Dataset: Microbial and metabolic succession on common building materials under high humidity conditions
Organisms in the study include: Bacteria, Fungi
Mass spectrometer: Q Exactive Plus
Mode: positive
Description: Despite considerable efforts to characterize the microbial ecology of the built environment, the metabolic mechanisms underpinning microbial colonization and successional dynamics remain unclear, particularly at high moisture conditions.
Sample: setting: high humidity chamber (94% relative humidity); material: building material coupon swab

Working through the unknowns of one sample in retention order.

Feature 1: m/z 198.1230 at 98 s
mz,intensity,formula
60.081,323,C3H10N+ protonated trimethylamine
61.029,20,
69.034,42,C4H5O+
85.029,260,C4H5O2+
95.061,999,C5H7N2+
96.064,28,
97.029,55,C5H5O2+
99.044,15,
109.028,27,
127.039,73,
145.049,45,
154.133,850,C8H16N3+ (CO2 lost)
155.138,38,
198.123,215,precursor
What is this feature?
[M+H]+ of C9H15N3O2, probably Hercynine, C[N+](C)(C)C(Cc1cnc[nH]1)C(=O)[O-]. (p = 0.74).
Possible structures for C9H15N3O2 [M+H]+ (probability): Hercynine, C[N+](C)(C)C(Cc1cnc[nH]1)C(=O)[O-] 0.74 | other 0.26

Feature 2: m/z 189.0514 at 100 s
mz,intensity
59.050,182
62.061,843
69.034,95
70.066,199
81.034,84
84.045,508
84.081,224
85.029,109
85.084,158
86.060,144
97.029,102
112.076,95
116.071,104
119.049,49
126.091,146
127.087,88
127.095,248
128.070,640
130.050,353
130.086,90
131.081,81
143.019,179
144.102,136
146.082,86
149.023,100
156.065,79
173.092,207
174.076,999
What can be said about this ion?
Low-mass fragments fit 130.050 C5H8NO3+, 97.029 C5H5O2+, 86.060 C4H8NO+, 85.029 C4H5O2+, 84.045 C4H6NO+, 81.034 C5H5O+, 69.034 C4H5O+, 62.061 C2H8NO+, 59.050 C3H7O+.

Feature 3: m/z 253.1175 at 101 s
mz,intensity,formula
70.066,197,C4H8N+
72.081,289,C4H10N+
84.045,39,
84.081,95,C5H10N+
85.029,48,C4H5O2+
90.055,161,C3H8NO2+
96.045,233,C5H6NO+
98.060,417,C5H8NO+
98.984,35,
104.108,38,
112.076,35,
114.091,828,C6H12NO+
116.071,41,C5H10NO2+
118.086,90,C5H12NO2+
120.065,36,
120.081,55,C8H10N+
124.039,50,C6H6NO2+
130.050,51,C5H8NO3+
130.086,151,C6H12NO2+
136.061,999,
137.066,41,
158.081,411,C7H12NO3+ (C5H5NO lost)
165.009,51,
178.040,43,
182.081,52,C9H12NO3+ (C3H5NO lost)
206.102,36,
235.106,47,
253.117,565,precursor
Annotation?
Composition C12H17N2O4+; not identified further. (p = 0.97)

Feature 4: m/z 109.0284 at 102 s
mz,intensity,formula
53.039,122,C4H5+ (C2O2 lost)
55.018,16,
67.055,127,
70.891,11,
72.918,15,
72.938,86,
79.055,26,
80.050,21,
81.034,999,C5H5O+ (CO lost)
81.070,121,
83.061,60,
87.004,29,
90.948,31,
91.055,20,
92.017,32,
93.045,31,
93.058,27,
100.020,13,
109.028,444,precursor
Annotation?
Composition C6H5O2+; not identified further. This scan alone may not settle the call. (p = 0.94).
Possible structures (probability): 1,4-benzoquinone, O=C1C=CC(=O)C=C1 as [M+H]+ 0.37 | 1,2-Benzoquinone, O=C1C=CC=CC1=O as [M+H]+ 0.13 | Pyrogallol, Oc1cccc(O)c1O as [M+H-H2O]+ 0.03 | Hydroxyquinol, Oc1ccc(O)c(O)c1 as [M+H-H2O]+ 0.03 | other 0.44

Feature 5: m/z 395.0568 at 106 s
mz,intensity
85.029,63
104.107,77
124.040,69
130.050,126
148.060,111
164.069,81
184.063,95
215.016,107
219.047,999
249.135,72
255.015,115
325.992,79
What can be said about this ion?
Tentative formulas, best first: C13H19N2O8S2+, score 0.68. If right, neutral C13H18N2O8S2, [M+H]+. If C13H19N2O8S2+: fragments: 255.015 C11H11O3S2+, 219.047 C12H11O2S+, 148.060 C5H10NO4+, 130.050 C5H8NO3+, 124.040 C6H6NO2+, 104.107 C5H14NO+, 85.029 C4H5O2+.

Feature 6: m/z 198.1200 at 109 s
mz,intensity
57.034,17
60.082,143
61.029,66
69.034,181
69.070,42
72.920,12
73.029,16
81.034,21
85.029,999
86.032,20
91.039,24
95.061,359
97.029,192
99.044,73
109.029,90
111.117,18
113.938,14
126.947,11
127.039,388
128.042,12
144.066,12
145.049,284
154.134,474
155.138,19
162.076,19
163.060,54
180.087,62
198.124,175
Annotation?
Low-mass fragments fit 61.029 C2H5O2+.

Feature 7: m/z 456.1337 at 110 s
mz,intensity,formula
51.950,10,
72.920,17,
74.917,13,
84.045,326,C4H6NO+
85.029,26,
90.023,15,
102.055,220,C4H8NO2+
104.107,26,
130.050,610,C5H8NO3+
136.062,20,
148.060,999,C5H10NO4+
149.064,26,
152.959,14,
166.998,14,
184.090,23,
237.011,16,
250.973,17,
364.414,18,
410.976,15,
Which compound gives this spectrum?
Tentative composition C16H26NO14+. (p = 0.58)

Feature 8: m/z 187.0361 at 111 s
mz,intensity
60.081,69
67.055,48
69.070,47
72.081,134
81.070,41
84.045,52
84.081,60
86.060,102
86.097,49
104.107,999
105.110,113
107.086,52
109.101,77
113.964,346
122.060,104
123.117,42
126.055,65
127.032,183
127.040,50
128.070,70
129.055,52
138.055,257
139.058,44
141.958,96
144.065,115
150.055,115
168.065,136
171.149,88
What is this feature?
Tentative composition C9H8NaO3+. Another ion of the same compound would help confirm this. Some main peaks are unassigned, so the spectrum may be mixed.

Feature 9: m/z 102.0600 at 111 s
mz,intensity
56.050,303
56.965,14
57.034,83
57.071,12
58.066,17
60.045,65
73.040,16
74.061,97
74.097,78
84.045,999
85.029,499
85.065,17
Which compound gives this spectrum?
Unknown.

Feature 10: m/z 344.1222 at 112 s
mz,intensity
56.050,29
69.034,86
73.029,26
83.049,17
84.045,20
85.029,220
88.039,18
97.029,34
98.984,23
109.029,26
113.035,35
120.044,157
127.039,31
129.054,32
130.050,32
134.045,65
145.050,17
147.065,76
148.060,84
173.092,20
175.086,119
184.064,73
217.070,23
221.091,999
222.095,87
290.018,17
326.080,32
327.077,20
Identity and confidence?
Low-mass fragments fit 85.029 C4H5O2+, 69.034 C4H5O+. Tentative formulas, best first: C17H18N3O5+, score 0.14.

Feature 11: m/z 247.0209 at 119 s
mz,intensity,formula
60.081,246,
67.055,41,C5H7+
70.066,71,
71.050,50,C4H7O+
73.029,49,C3H5O2+
84.045,200,
84.081,76,
85.029,999,C4H5O2+
86.032,57,
97.029,487,C5H5O2+
98.984,862,H4O4P+
102.055,47,
113.035,83,
114.038,57,
114.055,163,
114.092,55,
115.039,43,C5H7O3+
119.049,356,
123.080,38,
128.034,43,
130.050,190,
148.060,49,
150.055,209,
158.081,39,
173.021,200,C3H10O6P+ (C2H2O3 lost)
174.040,206,
185.914,45,
187.097,221,
Best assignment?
Ion C5H12O9P+, likely [M+H]+ of C5H11O9P; structure open. (p = 0.83).
Possible structures for C5H11O9P [M+H]+ (probability): 5-phosphoarabinonic acid, O=C(O)C(O)C(O)C(O)COP(=O)(O)O 0.43 | O=P(O)(O)OC1OC(O)C(O)C(O)C1O 0.06 | other 0.51

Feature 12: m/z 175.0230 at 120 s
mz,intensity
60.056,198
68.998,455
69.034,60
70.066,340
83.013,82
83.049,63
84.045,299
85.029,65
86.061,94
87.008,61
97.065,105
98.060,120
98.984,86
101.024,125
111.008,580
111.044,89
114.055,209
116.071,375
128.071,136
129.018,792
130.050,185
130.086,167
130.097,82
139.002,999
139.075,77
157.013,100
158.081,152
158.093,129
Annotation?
Precursor loses 2 H2O to 139.002, CH2O2 to 129.018, CH2O2 + H2O to 111.008, C2H2O3 to 101.024. Low-mass fragments fit 111.008 C5H3O3+, 101.024 C4H5O3+, 87.008 C3H3O3+, 85.029 C4H5O2+, 83.013 C4H3O2+, 69.034 C4H5O+.

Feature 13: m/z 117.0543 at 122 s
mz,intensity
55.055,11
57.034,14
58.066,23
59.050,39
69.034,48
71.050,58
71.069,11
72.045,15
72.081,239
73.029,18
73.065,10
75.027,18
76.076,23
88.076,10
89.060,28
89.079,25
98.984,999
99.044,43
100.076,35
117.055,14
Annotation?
Ion C5H9O3+, likely [M+H]+ of C5H8O3; structure open. Some main peaks are unassigned, so the spectrum may be mixed.

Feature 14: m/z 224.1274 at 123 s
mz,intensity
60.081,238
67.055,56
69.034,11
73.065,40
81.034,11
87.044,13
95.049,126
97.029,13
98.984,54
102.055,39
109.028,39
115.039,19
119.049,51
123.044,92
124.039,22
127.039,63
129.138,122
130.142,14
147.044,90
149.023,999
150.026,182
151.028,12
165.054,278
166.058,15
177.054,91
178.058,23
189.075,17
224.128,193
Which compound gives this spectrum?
Tentative composition C12H18NO3+. Some main peaks are unassigned, so the spectrum may be mixed.

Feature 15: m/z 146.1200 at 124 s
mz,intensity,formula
60.045,185,C2H6NO+ (C5H10O lost)
61.029,63,C2H5O2+ (C5H11N lost)
68.998,500,
69.034,77,C4H5O+ (C3H11NO lost)
69.070,326,C5H9+ (C2H7NO2 lost)
72.045,202,C3H6NO+ (C4H10O lost)
74.024,78,C2H4NO2+ (C5H12 lost)
83.049,122,C5H7O+ (C2H9NO lost)
84.045,458,C4H6NO+ (C3H10O lost)
85.029,101,
86.032,68,
86.060,328,C4H8NO+ (C3H8O lost)
86.097,974,C5H12N+ (C2H4O2 lost)
87.008,263,
87.044,59,C4H7O2+ (C3H9N lost)
87.081,175,C5H11O+ (C2H5NO lost)
100.039,56,
100.112,182,C6H14N+ (CH2O2 lost)
104.071,89,C4H10NO2+ (C3H6 lost)
104.107,541,C5H14NO+ (C2H2O lost)
111.008,288,
111.044,89,
114.055,201,
128.070,72,
128.107,464,C7H14NO+ (H2O lost)
129.018,999,
130.050,489,
146.117,235,precursor
Annotation?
Composition C7H16NO2+; not identified further. (p = 0.92)
